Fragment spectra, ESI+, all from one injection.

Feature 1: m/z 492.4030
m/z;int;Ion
109.101;23.4;C8H13+
205.158;17.7;C14H21O+
247.203;18.9;C17H27O+
341.283;36.1;
359.294;67.1;C24H39O2+
423.362;64.3;
439.356;24.7;C30H47O2+
457.367;100.0;C30H49O3+
475.376;40.5;C30H51O4+
492.403;23.6;C30H54NO4+ precursor
Call: Tentatively CC(C)(C=CCC(C)(O)C1CCC2(C)C1CCC1C3(C)CCC(=O)C(C)(C)C3CCC12C)OO or a related isomer (C30H50O4, [M+NH4]+). (p = 0.51). tR 8.9 min.
Candidates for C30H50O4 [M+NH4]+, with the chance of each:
- 35% CC(C)(C=CCC(C)(O)C1CCC2(C)C1CCC1C3(C)CCC(=O)C(C)(C)C3CCC12C)OO
- 65% other

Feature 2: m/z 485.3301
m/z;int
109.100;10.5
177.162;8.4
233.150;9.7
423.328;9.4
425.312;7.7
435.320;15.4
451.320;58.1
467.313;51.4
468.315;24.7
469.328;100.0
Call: Composition C30H45O5+; not identified further. tR 8.9 min.

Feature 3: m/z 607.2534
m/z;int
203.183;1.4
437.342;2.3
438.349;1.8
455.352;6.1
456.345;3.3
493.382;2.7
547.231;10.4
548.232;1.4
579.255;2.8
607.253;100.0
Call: Precursor loses CO to 579.255, C2H4O2 to 547.231. tR 9.0 min.

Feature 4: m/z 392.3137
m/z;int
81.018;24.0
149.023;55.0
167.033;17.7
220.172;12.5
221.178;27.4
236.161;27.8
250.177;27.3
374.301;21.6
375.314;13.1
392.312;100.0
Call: Precursor loses H2O to 374.301. tR 9.0 min.

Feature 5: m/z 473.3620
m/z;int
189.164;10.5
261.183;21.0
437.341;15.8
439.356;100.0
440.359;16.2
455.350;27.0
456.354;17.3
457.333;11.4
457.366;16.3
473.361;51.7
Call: Composition C30H49O4+; not identified further. tR 9.0 min.

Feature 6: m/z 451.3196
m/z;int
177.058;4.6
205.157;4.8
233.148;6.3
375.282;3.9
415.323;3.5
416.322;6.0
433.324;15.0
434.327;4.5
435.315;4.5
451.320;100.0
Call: Composition C28H44NaO3+; not identified further. This ion alone may not settle the call. tR 9.0 min.

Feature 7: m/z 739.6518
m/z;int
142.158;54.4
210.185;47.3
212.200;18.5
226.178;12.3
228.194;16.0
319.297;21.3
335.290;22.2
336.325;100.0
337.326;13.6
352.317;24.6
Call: Small ions: 142.158 C9H20N+. Tentative formulas, best first: C44H87N2O6+, score 0.11. tR 9.0 min.

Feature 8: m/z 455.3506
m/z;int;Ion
133.101;2.8;C10H13+
149.132;2.6;
161.132;3.2;
247.169;2.6;C16H23O2+
379.303;3.2;
409.344;3.0;C29H45O+
419.333;5.2;C30H43O+
437.341;21.7;C30H45O2+
438.342;4.8;
455.351;100.0;C30H47O3+ precursor
Call: Ion C30H47O3+, likely [M+H]+ of C30H46O3; structure open. (p = 0.77). tR 9.1 min.

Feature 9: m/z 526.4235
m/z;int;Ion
84.082;13.1;C5H10N+
109.101;60.4;C8H13+
126.091;68.1;C7H12NO+
191.182;9.1;
327.203;11.4;
385.307;9.1;C26H41O2+
466.403;9.0;C32H52NO+
467.392;43.6;C32H51O2+
468.385;8.7;C31H50NO2+
526.423;100.0;C34H56NO3+ precursor
Call: Ion C34H56NO3+, likely [M+H]+ of C34H55NO3; structure open. (p = 0.75). tR 9.2 min.

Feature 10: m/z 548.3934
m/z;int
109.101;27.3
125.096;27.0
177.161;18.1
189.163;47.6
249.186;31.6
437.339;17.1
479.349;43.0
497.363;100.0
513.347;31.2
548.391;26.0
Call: Ion C32H54NO6+, likely [M+NH4]+ of C32H50O6; structure open. tR 9.2 min.

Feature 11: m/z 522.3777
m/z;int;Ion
109.098;23.4;
121.099;28.0;
263.160;56.9;
469.329;22.7;C30H45O4+
471.354;27.5;
481.377;24.9;
487.341;100.0;C30H47O5+
488.348;30.1;
505.338;32.4;
522.379;46.6;C30H52NO6+ precursor
Call: Best ion formula, uncertain: C30H52NO6+. A better scan would help confirm this. (p = 0.83). tR 9.2 min.

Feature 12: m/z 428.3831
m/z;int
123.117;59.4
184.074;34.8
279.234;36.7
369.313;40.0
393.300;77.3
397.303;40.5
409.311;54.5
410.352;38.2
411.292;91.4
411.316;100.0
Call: No annotation. tR 9.2 min.

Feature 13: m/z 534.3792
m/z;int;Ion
161.132;9.2;
191.179;18.1;
203.178;9.2;
229.195;8.9;C17H25+
379.318;8.9;C24H43O3+
439.346;12.2;
499.339;100.0;C31H47O5+
500.345;22.9;
517.350;30.2;C31H49O6+
534.376;40.7;C31H52NO6+ precursor
Call: Best ion formula, uncertain: C31H52NO6+. A better scan would help confirm this. (p = 0.80). tR 9.3 min.

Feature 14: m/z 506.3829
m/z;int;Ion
109.099;13.6;C8H13+
175.151;19.0;
435.328;12.7;C30H43O2+
453.330;32.4;C30H45O3+
455.345;22.3;
471.344;100.0;C30H47O4+
472.350;18.2;
488.347;19.4;
489.355;61.5;C30H49O5+
506.379;40.1;C30H52NO5+ precursor
Call: Best ion formula, uncertain: C30H52NO5+. (p = 0.75). tR 9.3 min.

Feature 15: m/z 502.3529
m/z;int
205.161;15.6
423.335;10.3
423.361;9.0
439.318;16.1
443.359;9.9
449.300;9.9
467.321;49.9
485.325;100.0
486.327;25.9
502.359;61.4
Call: Precursor loses NH3 to 485.325. Tentative formulas, best first: C27H52NO5S+, score 0.12. tR 9.3 min.

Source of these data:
Source: Euphorbia fiherenensis
MS platform: Maxis II q-TOF
Preparation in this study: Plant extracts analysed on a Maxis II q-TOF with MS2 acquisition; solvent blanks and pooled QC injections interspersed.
Project: Various plant parts
MassIVE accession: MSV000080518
